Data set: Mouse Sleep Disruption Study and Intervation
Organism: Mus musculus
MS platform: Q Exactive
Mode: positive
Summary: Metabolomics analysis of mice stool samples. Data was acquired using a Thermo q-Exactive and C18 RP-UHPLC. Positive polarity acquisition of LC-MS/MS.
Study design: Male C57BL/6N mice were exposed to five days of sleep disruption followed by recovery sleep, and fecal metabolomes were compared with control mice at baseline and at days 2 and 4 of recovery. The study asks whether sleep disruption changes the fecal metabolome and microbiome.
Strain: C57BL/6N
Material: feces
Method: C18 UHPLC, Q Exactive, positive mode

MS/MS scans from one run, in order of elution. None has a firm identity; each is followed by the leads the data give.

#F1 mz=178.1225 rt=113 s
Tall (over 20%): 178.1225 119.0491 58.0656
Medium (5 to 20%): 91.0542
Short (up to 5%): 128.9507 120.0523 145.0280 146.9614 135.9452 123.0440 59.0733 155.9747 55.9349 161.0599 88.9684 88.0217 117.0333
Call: [M]+ of C11H16NO, probably trimethyl(phenacyl)azanium, C[N+](C)(C)CC(=O)c1ccccc1. Estimated probability 0.75.
Peak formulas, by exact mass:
  58.0656: C3H8N+ dimethyliminium
  91.0542: C7H7+ (loss of C4H9NO)
  119.0491: C8H7O+ from *CC(=O)c1ccccc1
  178.1225: C11H16NO+ (precursor)
Ranked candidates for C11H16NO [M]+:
  trimethyl(phenacyl)azanium, C[N+](C)(C)CC(=O)c1ccccc1: 0.75
  other: 0.25

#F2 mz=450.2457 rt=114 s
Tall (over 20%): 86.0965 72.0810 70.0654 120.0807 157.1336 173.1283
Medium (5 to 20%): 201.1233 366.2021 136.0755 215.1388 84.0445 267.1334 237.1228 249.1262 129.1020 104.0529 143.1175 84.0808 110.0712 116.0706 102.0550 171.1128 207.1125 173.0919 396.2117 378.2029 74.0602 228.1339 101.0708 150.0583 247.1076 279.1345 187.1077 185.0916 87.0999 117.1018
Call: Low-mass fragments fit 173.0919 C7H13N2O3+, 157.1336 C8H17N2O+, 117.1018 C5H13N2O+, 116.0706 C5H10NO2+, 102.0550 C4H8NO2+, 101.0708 C4H9N2O+, 86.0965 C5H12N+, 84.0808 C5H10N+, 84.0445 C4H6NO+, 74.0602 C3H8NO+, 72.0810 C4H10N+, 70.0654 C4H8N+. Possible markers: 86.0965 (leucine or isoleucine immonium), 70.0654 (proline immonium). No formula scored well. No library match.

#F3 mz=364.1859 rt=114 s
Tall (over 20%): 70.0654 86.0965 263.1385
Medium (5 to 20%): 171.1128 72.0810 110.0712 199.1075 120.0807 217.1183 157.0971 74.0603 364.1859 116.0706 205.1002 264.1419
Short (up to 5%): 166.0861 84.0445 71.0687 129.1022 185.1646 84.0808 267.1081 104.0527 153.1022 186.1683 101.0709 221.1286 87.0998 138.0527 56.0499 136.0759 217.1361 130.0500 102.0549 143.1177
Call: [M+H]+ of C18H25N3O5; probably Thr-Pro-Phe, CC(O)C(N)C(=O)N1CCCC1C(=O)NC(Cc1ccccc1)C(=O)O or a near isomer. Likely class: Polypeptides. Estimated probability 0.72.
Peak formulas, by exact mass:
  70.0654: C4H8N+
  72.0810: C4H10N+
  74.0603: C3H8NO+
  84.0445: C4H6NO+
  86.0965: C5H12N+
  110.0712: C5H8N3+
  116.0706: C5H10NO2+
  129.1022: C6H13N2O+
  157.0971: C7H13N2O2+
  166.0861: C9H12NO2+
  171.1128: C8H15N2O2+
  199.1075: C9H15N2O3+
  205.1002: C16H13+
  217.1183: C9H17N2O4+
  263.1385: C14H19N2O3+
  364.1859: C18H26N3O5+ (precursor)
Ranked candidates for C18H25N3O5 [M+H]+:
  Thr-Pro-Phe, CC(O)C(N)C(=O)N1CCCC1C(=O)NC(Cc1ccccc1)C(=O)O: 0.72
  other: 0.28

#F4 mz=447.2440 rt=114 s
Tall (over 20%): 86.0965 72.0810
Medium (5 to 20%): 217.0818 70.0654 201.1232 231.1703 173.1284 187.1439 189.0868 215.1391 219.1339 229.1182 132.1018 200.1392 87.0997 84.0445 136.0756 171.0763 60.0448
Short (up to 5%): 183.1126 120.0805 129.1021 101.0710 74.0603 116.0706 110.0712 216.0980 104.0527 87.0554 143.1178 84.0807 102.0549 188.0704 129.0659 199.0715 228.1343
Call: Likely formula C19H34N4O8 ([M+H]+, ion C19H35N4O8+). Estimated probability 0.81.
Peak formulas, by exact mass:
  60.0448: C2H6NO+
  70.0654: C4H8N+
  72.0810: C4H10N+
  74.0603: C3H8NO+
  84.0445: C4H6NO+
  86.0965: C5H12N+
  101.0710: C4H9N2O+
  110.0712: C5H8N3+
  116.0706: C5H10NO2+
  129.1021: C6H13N2O+
  132.1018: C6H14NO2+
  136.0756: C8H10NO+
  171.0763: C7H11N2O3+
  173.1284: C8H17N2O2+
  183.1126: C9H15N2O2+
  187.1439: C9H19N2O2+
  189.0868: C7H13N2O4+
  200.1392: C9H18N3O2+
  201.1232: C9H17N2O3+
  215.1391: C10H19N2O3+
  216.0980: C8H14N3O4+
  217.0818: C8H13N2O5+
  219.1339: C9H19N2O4+
  229.1182: C10H17N2O4+
  231.1703: C11H23N2O3+

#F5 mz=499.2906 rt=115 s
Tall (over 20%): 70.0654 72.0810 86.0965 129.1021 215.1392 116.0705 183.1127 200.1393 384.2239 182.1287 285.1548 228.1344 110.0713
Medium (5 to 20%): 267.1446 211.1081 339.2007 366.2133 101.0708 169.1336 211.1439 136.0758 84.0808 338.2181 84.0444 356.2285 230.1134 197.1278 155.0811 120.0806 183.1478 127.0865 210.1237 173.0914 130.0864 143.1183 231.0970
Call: Likely formula C22H38N6O7 ([M+H]+, ion C22H39N6O7+). Estimated probability 0.80.
Peak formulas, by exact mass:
  70.0654: C4H8N+
  72.0810: C4H10N+
  84.0444: C4H6NO+
  84.0808: C5H10N+
  86.0965: C5H12N+
  101.0708: C4H9N2O+
  110.0713: C5H8N3+
  116.0705: C5H10NO2+
  127.0865: C6H11N2O+
  129.1021: C6H13N2O+
  130.0864: C6H12NO2+
  136.0758: C8H10NO+
  143.1183: C7H15N2O+
  155.0811: C7H11N2O2+
  169.1336: C9H17N2O+
  173.0914: C7H13N2O3+
  182.1287: C9H16N3O+
  183.1127: C9H15N2O2+
  197.1278: C10H17N2O2+
  200.1393: C9H18N3O2+
  210.1237: C10H16N3O2+
  211.1081: C10H15N2O3+
  211.1439: C11H19N2O2+
  215.1392: C10H19N2O3+
  228.1344: C10H18N3O3+
  230.1134: C9H16N3O4+
  231.0970: C9H15N2O5+
  285.1548: C12H21N4O4+
  339.2007: C16H27N4O4+
  356.2285: C16H30N5O4+
  366.2133: C17H28N5O4+
  384.2239: C17H30N5O5+
Ranked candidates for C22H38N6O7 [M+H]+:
  CC(C)C(NC(=O)C(N)CCC(N)=O)C(=O)NCC(=O)NC(C(=O)N1CCCC1C(=O)O)C(C)C (in silico): 0.11
  other: 0.89

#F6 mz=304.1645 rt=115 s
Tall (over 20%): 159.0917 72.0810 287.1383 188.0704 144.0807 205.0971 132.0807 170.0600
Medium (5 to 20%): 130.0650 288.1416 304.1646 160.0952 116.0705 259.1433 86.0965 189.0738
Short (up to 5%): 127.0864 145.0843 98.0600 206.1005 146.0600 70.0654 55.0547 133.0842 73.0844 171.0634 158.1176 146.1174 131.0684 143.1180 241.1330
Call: [M+H]+ of C16H21N3O3; probably Val-trp, CC(C)C(N)C(=O)NC(Cc1c[nH]c2ccccc12)C(=O)O or a near isomer. Likely class: Carboxylic acids and derivatives. Estimated probability 0.73.
Peak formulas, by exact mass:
  72.0810: C4H10N+
  86.0965: C5H12N+
  98.0600: C5H8NO+
  116.0705: C5H10NO2+
  127.0864: C6H11N2O+
  130.0650: C9H8N+
  132.0807: C9H10N+
  144.0807: C10H10N+
  159.0917: C10H11N2+
  170.0600: C11H8NO+
  188.0704: C11H10NO2+
  205.0971: C11H13N2O2+ (loss of C5H9NO)
  259.1433: C15H19N2O2+ (loss of CH3NO)
  287.1383: C16H19N2O3+ (loss of NH3)
  304.1646: C16H22N3O3+ (precursor)
Ranked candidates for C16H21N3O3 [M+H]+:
  Val-trp, CC(C)C(N)C(=O)NC(Cc1c[nH]c2ccccc12)C(=O)O: 0.73
  tryptophylvaline, CC(C)C(NC(=O)C(N)Cc1c[nH]c2ccccc12)C(=O)O: 0.04
  2-(2-aminopentanoylamino)-3-(1H-indol-3-yl)propanoic acid, CCCC(N)C(=O)NC(Cc1c[nH]c2ccccc12)C(=O)O: 0.03
  other: 0.20

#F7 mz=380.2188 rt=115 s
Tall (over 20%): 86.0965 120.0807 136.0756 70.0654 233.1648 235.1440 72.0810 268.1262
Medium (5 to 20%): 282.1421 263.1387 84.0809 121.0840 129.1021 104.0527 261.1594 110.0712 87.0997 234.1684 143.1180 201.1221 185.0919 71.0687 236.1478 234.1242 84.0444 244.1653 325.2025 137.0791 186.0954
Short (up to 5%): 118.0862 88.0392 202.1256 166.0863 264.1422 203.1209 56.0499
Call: Tentatively Leu-Phe-Thr, CC(C)CC(N)C(=O)NC(Cc1ccccc1)C(=O)NC(C(=O)O)C(C)O or a related isomer (C19H29N3O5, [M+H]+). Estimated probability 0.52.
Peak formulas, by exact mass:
  56.0499: C3H6N+
  70.0654: C4H8N+
  72.0810: C4H10N+
  84.0444: C4H6NO+
  84.0809: C5H10N+
  86.0965: C5H12N+
  88.0392: C3H6NO2+
  110.0712: C5H8N3+
  118.0862: C5H12NO2+
  129.1021: C6H13N2O+
  136.0756: C8H10NO+
  143.1180: C7H15N2O+
  166.0863: C9H12NO2+
  185.0919: C8H13N2O3+
  201.1221: C9H17N2O3+
  233.1648: C14H21N2O+
  234.1242: C12H16N3O2+
  235.1440: C13H19N2O2+
  244.1653: C11H22N3O3+
  261.1594: C15H21N2O2+
  263.1387: C14H19N2O3+
  325.2025: C18H29O5+ (loss of CHN3)
Ranked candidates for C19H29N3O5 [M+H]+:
  Ile-Phe-Thr, CCC(C)C(N)C(=O)NC(Cc1ccccc1)C(=O)NC(C(=O)O)C(C)O: 0.11
  Leu-Phe-Thr, CC(C)CC(N)C(=O)NC(Cc1ccccc1)C(=O)NC(C(=O)O)C(C)O: 0.10
  other: 0.79

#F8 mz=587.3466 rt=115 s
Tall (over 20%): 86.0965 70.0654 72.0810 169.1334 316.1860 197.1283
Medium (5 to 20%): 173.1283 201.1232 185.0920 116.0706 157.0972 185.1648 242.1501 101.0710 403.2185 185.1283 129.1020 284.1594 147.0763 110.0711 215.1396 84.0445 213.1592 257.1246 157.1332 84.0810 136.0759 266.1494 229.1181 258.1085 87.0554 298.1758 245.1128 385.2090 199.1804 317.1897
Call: Low-mass fragments fit 157.0972 C7H13N2O2+, 147.0763 C5H11N2O3+, 136.0759 C8H10NO+, 116.0706 C5H10NO2+, 110.0711 C5H8N3+, 101.0710 C4H9N2O+, 87.0554 C3H7N2O+, 86.0965 C5H12N+, 84.0810 C5H10N+, 84.0445 C4H6NO+, 72.0810 C4H10N+, 70.0654 C4H8N+. Possible markers: 86.0965 (leucine or isoleucine immonium), 70.0654 (proline immonium). No formula scored well. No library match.

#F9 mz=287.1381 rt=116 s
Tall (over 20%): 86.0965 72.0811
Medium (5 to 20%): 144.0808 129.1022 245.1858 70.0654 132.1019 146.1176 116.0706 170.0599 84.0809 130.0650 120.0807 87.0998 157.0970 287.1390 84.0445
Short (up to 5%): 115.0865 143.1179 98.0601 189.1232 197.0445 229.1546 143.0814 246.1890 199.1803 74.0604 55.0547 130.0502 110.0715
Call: Tentative composition C16H19N2O3+. Likely class: Carboxylic acids and derivatives. Estimated probability 0.87.
Peak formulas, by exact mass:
  70.0654: C4H8N+
  72.0811: C4H10N+
  84.0445: C4H6NO+
  84.0809: C5H10N+
  86.0965: C5H12N+
  115.0865: C5H11N2O+
  116.0706: C5H10NO2+
  129.1022: C6H13N2O+
  130.0650: C9H8N+
  132.1019: C6H14NO2+
  144.0808: C10H10N+
  157.0970: C7H13N2O2+
  170.0599: C11H8NO+
  287.1390: C16H19N2O3+ (precursor)

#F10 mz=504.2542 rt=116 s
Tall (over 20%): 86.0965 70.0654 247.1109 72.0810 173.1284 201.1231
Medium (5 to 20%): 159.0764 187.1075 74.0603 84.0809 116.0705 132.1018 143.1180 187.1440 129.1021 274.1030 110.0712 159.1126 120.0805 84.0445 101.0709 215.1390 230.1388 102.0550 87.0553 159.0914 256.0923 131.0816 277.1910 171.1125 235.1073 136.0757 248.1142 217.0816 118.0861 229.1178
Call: Low-mass fragments fit 159.0914 C10H11N2+, 159.0764 C6H11N2O3+, 143.1180 C7H15N2O+, 131.0816 C5H11N2O2+, 118.0861 C5H12NO2+, 116.0705 C5H10NO2+, 102.0550 C4H8NO2+, 101.0709 C4H9N2O+, 87.0553 C3H7N2O+, 86.0965 C5H12N+, 84.0809 C5H10N+, 84.0445 C4H6NO+, 74.0603 C3H8NO+, 72.0810 C4H10N+, 70.0654 C4H8N+. Possible markers: 86.0965 (leucine or isoleucine immonium), 84.0809 (lysine or pipecolate immonium), 70.0654 (proline immonium). Candidate ion formulas, none certain: C22H38N3O10+ 0.17. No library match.

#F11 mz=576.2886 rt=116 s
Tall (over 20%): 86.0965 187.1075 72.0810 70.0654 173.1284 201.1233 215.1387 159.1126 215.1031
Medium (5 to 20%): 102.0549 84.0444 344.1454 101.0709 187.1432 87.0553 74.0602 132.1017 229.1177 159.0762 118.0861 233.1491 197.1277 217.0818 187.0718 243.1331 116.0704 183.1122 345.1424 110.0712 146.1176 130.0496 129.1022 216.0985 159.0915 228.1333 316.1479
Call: Likely formula C24H41N5O11 ([M+H]+, ion C24H42N5O11+). This scan alone may not settle the call. Estimated probability 0.89.
Peak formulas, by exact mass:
  70.0654: C4H8N+
  72.0810: C4H10N+
  74.0602: C3H8NO+
  84.0444: C4H6NO+
  86.0965: C5H12N+
  87.0553: C3H7N2O+
  101.0709: C4H9N2O+
  102.0549: C4H8NO2+
  110.0712: C5H8N3+
  116.0704: C5H10NO2+
  118.0861: C5H12NO2+
  129.1022: C6H13N2O+
  130.0496: C5H8NO3+
  132.1017: C6H14NO2+
  146.1176: C7H16NO2+
  159.0762: C6H11N2O3+
  159.0915: C10H11N2+
  159.1126: C7H15N2O2+
  173.1284: C8H17N2O2+
  183.1122: C9H15N2O2+
  187.0718: C7H11N2O4+
  187.1075: C8H15N2O3+
  187.1432: C9H19N2O2+
  197.1277: C10H17N2O2+
  201.1233: C9H17N2O3+
  215.1031: C9H15N2O4+
  215.1387: C10H19N2O3+
  216.0985: C8H14N3O4+
  217.0818: C8H13N2O5+
  228.1333: C10H18N3O3+
  229.1177: C10H17N2O4+
  233.1491: C10H21N2O4+
  243.1331: C11H19N2O4+
  344.1454: C14H22N3O7+

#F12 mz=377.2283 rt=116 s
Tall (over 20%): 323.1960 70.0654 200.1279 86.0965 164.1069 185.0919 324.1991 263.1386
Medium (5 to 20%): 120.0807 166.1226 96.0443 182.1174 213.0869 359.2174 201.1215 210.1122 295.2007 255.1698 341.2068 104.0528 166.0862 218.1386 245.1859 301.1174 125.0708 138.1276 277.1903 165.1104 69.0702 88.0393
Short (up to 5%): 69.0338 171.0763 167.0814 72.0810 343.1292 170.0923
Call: Likely formula C17H32N2O7 ([M+H]+, ion C17H33N2O7+). Estimated probability 0.87.
Peak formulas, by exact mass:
  69.0338: C4H5O+
  69.0702: C5H9+
  70.0654: C4H8N+
  72.0810: C4H10N+
  86.0965: C5H12N+
  88.0393: C3H6NO2+
  96.0443: C5H6NO+
  125.0708: C6H9N2O+
  138.1276: C9H16N+
  164.1069: C10H14NO+
  166.0862: C9H12NO2+
  166.1226: C10H16NO+
  167.0814: C8H11N2O2+
  171.0763: C7H11N2O3+
  182.1174: C10H16NO2+
  185.0919: C8H13N2O3+
  200.1279: C10H18NO3+
  218.1386: C10H20NO4+
  245.1859: C12H25N2O3+
  255.1698: C13H23N2O3+
  263.1386: C14H19N2O3+
  277.1903: C16H25N2O2+
  295.2007: C16H27N2O3+ (loss of CH6O4)
  323.1960: C17H27N2O4+ (loss of 3 H2O)
  341.2068: C17H29N2O5+ (loss of 2 H2O)
  359.2174: C17H31N2O6+ (loss of H2O)

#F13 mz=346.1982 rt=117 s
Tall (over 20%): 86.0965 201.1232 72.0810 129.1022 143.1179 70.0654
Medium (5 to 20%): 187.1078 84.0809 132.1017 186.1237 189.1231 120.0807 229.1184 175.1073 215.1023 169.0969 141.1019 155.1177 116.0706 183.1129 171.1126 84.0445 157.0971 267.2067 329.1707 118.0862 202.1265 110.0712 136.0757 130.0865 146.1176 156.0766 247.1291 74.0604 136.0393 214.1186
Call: Tentatively Asp-Leu-Val, CC(C)CC(NC(=O)C(N)CC(=O)O)C(=O)NC(C(=O)O)C(C)C or a related isomer (C15H27N3O6, [M+H]+). Estimated probability 0.52.
Peak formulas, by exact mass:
  70.0654: C4H8N+
  72.0810: C4H10N+
  74.0604: C3H8NO+
  84.0445: C4H6NO+
  84.0809: C5H10N+
  86.0965: C5H12N+
  110.0712: C5H8N3+
  116.0706: C5H10NO2+
  118.0862: C5H12NO2+
  129.1022: C6H13N2O+
  130.0865: C6H12NO2+
  132.1017: C6H14NO2+
  136.0393: C7H6NO2+
  136.0757: C8H10NO+
  141.1019: C7H13N2O+
  143.1179: C7H15N2O+
  146.1176: C7H16NO2+
  155.1177: C8H15N2O+
  156.0766: C6H10N3O2+
  157.0971: C7H13N2O2+
  169.0969: C8H13N2O2+
  171.1126: C8H15N2O2+
  175.1073: C7H15N2O3+
  183.1129: C9H15N2O2+
  186.1237: C8H16N3O2+
  187.1078: C8H15N2O3+
  189.1231: C8H17N2O3+
  201.1232: C9H17N2O3+
  214.1186: C9H16N3O3+
  215.1023: C9H15N2O4+
  229.1184: C10H17N2O4+
  247.1291: C10H19N2O5+ (loss of C5H9NO)
  329.1707: C15H25N2O6+ (loss of NH3)
Ranked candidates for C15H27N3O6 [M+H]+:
  Asp-Leu-Val, CC(C)CC(NC(=O)C(N)CC(=O)O)C(=O)NC(C(=O)O)C(C)C: 0.08
  Asp-Ile-Val, CCC(C)C(NC(=O)C(N)CC(=O)O)C(=O)NC(C(=O)O)C(C)C: 0.07
  other: 0.85

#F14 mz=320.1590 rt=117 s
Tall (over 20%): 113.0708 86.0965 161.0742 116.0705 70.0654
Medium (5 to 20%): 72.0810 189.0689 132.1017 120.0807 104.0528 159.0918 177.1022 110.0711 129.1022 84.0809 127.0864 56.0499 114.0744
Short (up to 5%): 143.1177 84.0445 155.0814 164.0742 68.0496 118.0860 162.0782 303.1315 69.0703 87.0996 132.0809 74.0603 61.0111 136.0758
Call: Tentative composition C16H22N3O4+. Another ion of the same compound would help confirm this. Estimated probability 0.64.
Peak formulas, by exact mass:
  56.0499: C3H6N+
  70.0654: C4H8N+
  72.0810: C4H10N+
  84.0809: C5H10N+
  86.0965: C5H12N+
  110.0711: C5H8N3+
  113.0708: C5H9N2O+
  116.0705: C5H10NO2+
  127.0864: C6H11N2O+
  129.1022: C6H13N2O+
  132.1017: C6H14NO2+
  143.1177: C7H15N2O+
  159.0918: C10H11N2+
  177.1022: C10H13N2O+
  189.0689: C15H9+

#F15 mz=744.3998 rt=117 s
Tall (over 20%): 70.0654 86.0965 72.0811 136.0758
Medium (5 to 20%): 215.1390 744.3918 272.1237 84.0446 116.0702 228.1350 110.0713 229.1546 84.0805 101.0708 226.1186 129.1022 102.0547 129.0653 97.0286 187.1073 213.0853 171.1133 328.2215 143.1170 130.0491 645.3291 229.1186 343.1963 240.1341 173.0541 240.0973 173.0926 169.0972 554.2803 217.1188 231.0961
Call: Low-mass fragments fit 136.0758 C8H10NO+, 130.0491 C5H8NO3+, 129.0653 C5H9N2O2+, 116.0702 C5H10NO2+, 102.0547 C4H8NO2+, 101.0708 C4H9N2O+, 97.0286 C5H5O2+, 86.0965 C5H12N+, 84.0805 C5H10N+, 84.0446 C4H6NO+, 72.0811 C4H10N+, 70.0654 C4H8N+. Possible markers: 136.0758 (tyrosine immonium), 86.0965 (leucine or isoleucine immonium), 84.0446 (glutamate or glutamine fragment). No formula scored well. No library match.

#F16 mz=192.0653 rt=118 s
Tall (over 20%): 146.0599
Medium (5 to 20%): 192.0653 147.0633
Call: [M+H]+ of C10H9NO3; best candidate, uncertain: 5-hydroxyindole-3-acetic acid, O=C(O)Cc1c[nH]c2ccc(O)cc12. Estimated probability 0.52.
Peak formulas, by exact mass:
  146.0599: C9H8NO+ (loss of CH2O2)
  192.0653: C10H10NO3+ (precursor)
Ranked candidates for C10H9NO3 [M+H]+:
  5-hydroxyindole-3-acetic acid, O=C(O)Cc1c[nH]c2ccc(O)cc12: 0.52
  (2-oxo-2,3-dihydro-1H-indol-3-yl)acetic acid, O=C(O)CC1C(O)=Nc2ccccc21: 0.04
  other: 0.44
